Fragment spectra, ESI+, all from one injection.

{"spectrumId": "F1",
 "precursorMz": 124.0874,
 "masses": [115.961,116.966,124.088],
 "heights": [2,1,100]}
Tentative composition C6H10N3+. This scan alone may not settle the call. Observed at 9.7 min.

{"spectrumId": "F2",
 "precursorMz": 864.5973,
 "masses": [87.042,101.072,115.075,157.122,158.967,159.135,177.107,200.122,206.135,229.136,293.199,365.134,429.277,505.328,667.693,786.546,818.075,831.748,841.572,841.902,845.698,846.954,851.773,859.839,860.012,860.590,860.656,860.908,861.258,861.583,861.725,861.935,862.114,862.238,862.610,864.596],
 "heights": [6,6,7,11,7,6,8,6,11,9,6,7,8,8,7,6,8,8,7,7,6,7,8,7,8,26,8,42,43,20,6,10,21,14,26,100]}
Low-mass fragments fit 157.122 C9H17O2+, 115.075 C6H11O2+. Observed at 9.8 min.

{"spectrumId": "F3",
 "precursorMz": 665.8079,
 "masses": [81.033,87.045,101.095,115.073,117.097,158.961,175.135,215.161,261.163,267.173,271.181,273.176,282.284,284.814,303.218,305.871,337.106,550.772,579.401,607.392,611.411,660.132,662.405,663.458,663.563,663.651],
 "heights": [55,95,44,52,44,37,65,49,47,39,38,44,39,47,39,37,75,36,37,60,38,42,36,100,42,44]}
Reads as inorganic or metal-containing ion. This scan alone may not settle the call. Confidence 0.72. Observed at 9.9 min.

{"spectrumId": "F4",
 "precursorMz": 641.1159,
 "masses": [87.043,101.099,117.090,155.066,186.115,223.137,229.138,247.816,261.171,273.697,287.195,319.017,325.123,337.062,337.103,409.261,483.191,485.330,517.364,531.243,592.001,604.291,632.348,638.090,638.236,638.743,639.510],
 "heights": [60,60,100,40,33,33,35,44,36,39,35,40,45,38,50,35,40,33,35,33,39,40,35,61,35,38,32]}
Tentative composition C30H25O16+. This scan alone may not settle the call. Observed at 9.8 min.

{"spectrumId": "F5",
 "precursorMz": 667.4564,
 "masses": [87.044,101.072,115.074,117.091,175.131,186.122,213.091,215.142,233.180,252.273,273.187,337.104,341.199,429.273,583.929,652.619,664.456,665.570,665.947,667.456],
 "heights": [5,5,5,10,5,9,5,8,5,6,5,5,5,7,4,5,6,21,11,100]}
Low-mass fragments fit 117.091 C6H13O2+, 87.044 C4H7O2+. Observed at 9.9 min.

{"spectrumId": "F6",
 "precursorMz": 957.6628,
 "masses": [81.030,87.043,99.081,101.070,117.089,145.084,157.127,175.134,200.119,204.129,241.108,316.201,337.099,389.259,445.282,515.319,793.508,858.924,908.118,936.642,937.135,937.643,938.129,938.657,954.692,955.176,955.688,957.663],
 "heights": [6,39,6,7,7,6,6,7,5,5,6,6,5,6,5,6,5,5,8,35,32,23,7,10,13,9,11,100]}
Low-mass fragments fit 101.070 C4H9N2O+, 99.081 C6H11O+, 87.043 C4H7O2+. Observed at 9.8 min.

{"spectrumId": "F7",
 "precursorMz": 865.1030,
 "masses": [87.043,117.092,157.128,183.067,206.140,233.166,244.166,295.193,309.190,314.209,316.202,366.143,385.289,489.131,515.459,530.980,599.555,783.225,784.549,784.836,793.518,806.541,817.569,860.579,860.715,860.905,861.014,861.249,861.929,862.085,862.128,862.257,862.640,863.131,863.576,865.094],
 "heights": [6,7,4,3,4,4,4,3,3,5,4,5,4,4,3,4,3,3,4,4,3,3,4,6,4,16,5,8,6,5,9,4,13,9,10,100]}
Low-mass fragments fit 117.092 C6H13O2+, 87.043 C4H7O2+. Observed at 9.8 min.

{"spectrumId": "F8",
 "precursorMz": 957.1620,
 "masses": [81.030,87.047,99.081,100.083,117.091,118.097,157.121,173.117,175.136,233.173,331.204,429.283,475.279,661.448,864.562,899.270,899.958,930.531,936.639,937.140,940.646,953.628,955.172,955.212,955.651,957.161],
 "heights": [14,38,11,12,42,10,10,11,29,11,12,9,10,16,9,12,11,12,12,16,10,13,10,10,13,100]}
Low-mass fragments fit 118.097 C4H12N3O+, 99.081 C6H11O+. Observed at 9.8 min.

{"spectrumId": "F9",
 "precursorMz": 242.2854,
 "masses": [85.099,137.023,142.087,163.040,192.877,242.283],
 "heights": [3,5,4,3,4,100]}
Tentative composition C16H36N+. This scan alone may not settle the call. Observed at 9.8 min.

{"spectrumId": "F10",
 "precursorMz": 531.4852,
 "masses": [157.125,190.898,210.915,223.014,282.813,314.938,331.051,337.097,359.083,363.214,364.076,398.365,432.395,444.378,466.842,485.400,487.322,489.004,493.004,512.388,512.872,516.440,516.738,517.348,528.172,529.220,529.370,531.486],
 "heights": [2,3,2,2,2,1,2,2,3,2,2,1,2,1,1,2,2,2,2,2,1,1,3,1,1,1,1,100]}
Tentative composition C32H64N2NaO2+. This ion alone may not settle the call. Observed at 9.7 min.

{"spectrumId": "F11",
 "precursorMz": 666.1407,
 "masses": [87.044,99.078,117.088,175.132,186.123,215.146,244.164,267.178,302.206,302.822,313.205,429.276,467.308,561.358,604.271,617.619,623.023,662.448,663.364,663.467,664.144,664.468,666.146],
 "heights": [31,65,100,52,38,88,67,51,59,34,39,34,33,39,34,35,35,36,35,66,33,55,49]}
Reads as inorganic or metal-containing ion. This scan alone may not settle the call. Confidence 0.78. Observed at 9.9 min.

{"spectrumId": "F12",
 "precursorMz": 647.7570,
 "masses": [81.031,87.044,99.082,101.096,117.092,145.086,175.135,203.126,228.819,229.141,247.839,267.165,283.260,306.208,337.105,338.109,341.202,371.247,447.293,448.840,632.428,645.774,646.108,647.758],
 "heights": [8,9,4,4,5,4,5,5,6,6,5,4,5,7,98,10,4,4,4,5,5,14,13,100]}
Low-mass fragments fit 117.092 C6H13O2+, 87.044 C4H7O2+. Observed at 9.8 min.

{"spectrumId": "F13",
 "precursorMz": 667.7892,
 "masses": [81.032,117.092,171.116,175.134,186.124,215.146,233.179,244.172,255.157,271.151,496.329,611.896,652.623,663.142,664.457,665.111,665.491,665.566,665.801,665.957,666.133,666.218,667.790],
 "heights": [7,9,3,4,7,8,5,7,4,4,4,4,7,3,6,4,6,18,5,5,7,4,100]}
Reads as inorganic or metal-containing ion. This scan alone may not settle the call. Confidence 0.76. Observed at 9.9 min.

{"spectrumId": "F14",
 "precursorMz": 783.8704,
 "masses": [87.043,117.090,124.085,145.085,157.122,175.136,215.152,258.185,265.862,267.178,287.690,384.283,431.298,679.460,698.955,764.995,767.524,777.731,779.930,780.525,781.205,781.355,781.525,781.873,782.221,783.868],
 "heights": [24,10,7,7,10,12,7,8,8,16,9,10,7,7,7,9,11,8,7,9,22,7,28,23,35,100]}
Low-mass fragments fit 157.122 C9H17O2+, 87.043 C4H7O2+. Observed at 9.8 min.

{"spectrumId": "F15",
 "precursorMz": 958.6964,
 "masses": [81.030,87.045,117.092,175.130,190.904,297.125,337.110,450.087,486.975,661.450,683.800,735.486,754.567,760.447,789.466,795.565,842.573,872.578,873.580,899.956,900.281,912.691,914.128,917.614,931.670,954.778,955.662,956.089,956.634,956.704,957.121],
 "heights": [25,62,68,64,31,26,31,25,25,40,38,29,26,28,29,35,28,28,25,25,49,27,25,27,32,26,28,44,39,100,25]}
Neutral losses: CH2O2 to 912.691. Low-mass fragments fit 117.092 C6H13O2+, 87.045 C4H7O2+. Observed at 9.7 min.

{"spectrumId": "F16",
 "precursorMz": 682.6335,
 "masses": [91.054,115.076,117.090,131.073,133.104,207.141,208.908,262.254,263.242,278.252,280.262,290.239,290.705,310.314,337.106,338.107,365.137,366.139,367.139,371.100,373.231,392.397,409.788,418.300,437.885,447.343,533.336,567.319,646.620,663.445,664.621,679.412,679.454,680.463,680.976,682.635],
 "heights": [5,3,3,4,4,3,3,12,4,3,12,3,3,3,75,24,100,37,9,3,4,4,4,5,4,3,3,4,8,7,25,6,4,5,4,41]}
Ion formula C42H84NO5+; adduct and structure open. Observed at 9.7 min.

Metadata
Sample origin: Homo sapiens
Mass spectrometer: maXis
Sample metadata: material: feces
Project: Danone fermentation study
Accession: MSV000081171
